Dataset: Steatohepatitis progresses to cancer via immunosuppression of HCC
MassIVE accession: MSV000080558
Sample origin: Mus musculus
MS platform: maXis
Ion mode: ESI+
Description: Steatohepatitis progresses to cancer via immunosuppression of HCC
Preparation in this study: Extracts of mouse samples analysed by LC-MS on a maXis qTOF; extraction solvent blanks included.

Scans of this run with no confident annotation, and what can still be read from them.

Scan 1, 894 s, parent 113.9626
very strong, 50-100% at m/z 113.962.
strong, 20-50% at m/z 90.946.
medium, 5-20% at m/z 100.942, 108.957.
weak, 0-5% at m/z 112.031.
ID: Reads as iron adduct ion (FeC2H4NO+). A better scan would help confirm this.

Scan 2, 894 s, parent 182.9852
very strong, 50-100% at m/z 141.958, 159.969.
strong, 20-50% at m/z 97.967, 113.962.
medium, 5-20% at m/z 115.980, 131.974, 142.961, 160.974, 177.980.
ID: Likely inorganic or metal-containing ion.

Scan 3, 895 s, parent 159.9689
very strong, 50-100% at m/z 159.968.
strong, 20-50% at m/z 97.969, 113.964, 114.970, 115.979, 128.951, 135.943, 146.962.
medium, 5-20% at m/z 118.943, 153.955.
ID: Likely inorganic or metal-containing ion.

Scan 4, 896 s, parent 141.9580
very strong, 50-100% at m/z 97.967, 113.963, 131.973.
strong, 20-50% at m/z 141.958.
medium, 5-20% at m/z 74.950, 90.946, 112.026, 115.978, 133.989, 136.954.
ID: Likely inorganic or metal-containing ion.

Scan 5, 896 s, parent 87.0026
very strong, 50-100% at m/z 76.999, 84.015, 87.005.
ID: Likely inorganic or metal-containing ion. A better scan would help confirm this.

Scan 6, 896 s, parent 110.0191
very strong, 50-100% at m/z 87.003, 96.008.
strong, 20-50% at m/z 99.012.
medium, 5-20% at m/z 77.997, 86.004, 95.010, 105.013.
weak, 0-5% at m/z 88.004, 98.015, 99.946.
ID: Reads as magnesium adduct ion (MgC2H7O2Na+).

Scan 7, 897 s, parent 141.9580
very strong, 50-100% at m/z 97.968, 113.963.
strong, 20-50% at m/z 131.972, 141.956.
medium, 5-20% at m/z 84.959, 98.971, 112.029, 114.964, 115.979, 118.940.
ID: Likely inorganic or metal-containing ion.

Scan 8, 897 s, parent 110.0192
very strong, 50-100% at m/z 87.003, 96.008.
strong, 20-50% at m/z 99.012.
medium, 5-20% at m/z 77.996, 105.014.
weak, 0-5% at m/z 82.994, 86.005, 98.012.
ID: Reads as magnesium adduct ion (MgC2H7O2Na+).

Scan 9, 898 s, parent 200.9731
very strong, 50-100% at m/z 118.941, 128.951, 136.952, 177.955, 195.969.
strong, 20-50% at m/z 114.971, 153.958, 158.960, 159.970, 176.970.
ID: Likely inorganic or metal-containing ion. A better scan would help confirm this.

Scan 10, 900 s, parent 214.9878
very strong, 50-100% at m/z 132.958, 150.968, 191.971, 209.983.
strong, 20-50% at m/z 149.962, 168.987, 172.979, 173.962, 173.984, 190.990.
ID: Likely inorganic or metal-containing ion. A better scan would help confirm this.
